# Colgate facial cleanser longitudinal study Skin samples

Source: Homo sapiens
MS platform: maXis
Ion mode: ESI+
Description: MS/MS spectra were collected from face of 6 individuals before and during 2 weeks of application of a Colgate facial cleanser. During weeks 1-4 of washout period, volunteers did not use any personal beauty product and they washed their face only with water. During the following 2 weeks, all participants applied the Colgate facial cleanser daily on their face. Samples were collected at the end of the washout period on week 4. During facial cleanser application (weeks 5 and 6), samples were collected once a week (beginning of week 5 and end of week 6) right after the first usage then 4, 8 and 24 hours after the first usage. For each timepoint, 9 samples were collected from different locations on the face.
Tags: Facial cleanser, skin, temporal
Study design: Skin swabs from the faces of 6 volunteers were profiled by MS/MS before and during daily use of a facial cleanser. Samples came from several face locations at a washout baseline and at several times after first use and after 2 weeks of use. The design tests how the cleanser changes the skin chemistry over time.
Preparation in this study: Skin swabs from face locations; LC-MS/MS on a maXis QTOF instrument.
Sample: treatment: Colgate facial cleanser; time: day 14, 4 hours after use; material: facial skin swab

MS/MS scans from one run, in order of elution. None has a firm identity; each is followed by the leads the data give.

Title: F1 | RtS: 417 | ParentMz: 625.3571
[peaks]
545.401:100 C28H58NaO8+ (loss of SO3)
546.404:27
255.232:14 C16H31O2+
547.405:5
256.233:3
Call: [M+Na]+ of C28H58O11S; a weak lead is CCCCCCCCCCCCCCOCCOCCOCCOCCOCCOCCOCCOS(=O)(=O)O or something close to it. Class: Organic sulfuric acids and derivatives. (p = 0.50).
Structure candidates for C28H58O11S [M+Na]+, most likely first: CCCCCCCCCCCCCCOCCOCCOCCOCCOCCOCCOCCOS(=O)(=O)O 0.50; not listed 0.50

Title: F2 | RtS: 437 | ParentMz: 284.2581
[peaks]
243.232:100 C15H31O2+ (loss of C2H3N)
225.223:30
261.242:24
244.234:13
125.130:13
207.209:8 C15H27+ (loss of C2H7NO2)
282.289:8
109.101:8 C8H13+
226.226:7
111.117:7 C8H15+
89.064:5
151.160:4
83.086:4
117.094:4
233.217:4
107.083:4
127.148:4
196.179:3
Call: Ion formula probably C17H34NO2+. This ion alone may not settle the call. (p = 0.71)

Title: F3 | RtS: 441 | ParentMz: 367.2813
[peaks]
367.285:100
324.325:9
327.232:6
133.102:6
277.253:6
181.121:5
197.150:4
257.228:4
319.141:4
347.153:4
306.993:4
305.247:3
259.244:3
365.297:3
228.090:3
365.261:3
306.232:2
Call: Ion formula probably C20H40NaO4+. This ion alone may not settle the call.

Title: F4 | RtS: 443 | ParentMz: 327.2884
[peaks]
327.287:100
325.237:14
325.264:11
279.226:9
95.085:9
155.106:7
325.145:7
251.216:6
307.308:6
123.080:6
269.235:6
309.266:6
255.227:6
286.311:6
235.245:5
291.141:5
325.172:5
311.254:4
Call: Ion formula probably C20H39O3+. A better scan would help confirm this.

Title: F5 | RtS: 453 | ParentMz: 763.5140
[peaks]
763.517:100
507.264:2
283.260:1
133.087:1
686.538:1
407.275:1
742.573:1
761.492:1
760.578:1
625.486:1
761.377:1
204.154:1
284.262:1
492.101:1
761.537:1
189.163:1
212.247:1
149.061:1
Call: Ion formula probably C38H76NaO13+. This ion alone may not settle the call.

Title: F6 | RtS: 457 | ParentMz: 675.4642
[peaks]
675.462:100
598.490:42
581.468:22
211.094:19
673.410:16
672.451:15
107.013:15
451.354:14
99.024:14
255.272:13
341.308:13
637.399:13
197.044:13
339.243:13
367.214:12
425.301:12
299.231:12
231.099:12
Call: Ion formula probably C34H68NaO11+. This ion alone may not settle the call.

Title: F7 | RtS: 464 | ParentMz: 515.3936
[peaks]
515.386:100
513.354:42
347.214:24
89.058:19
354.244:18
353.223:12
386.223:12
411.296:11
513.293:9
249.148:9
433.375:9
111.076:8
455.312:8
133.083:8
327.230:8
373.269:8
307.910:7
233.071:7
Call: Ion formula probably C27H56NaO7+. This ion alone may not settle the call.

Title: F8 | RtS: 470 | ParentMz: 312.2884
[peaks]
271.262:100 C17H35O2+ (loss of C2H3N)
272.266:28
235.238:10
97.099:9
253.251:9 C17H33O+ (loss of C2H5NO)
289.270:8
310.305:8
139.147:7 C10H19+
254.259:7
95.087:6
251.231:6
101.059:5 C5H9O2+
205.183:4
193.186:4
274.266:4
151.147:4
167.148:3
109.095:3
Call: The ion is C19H38NO2+. A better scan would help confirm this. (p = 0.93)
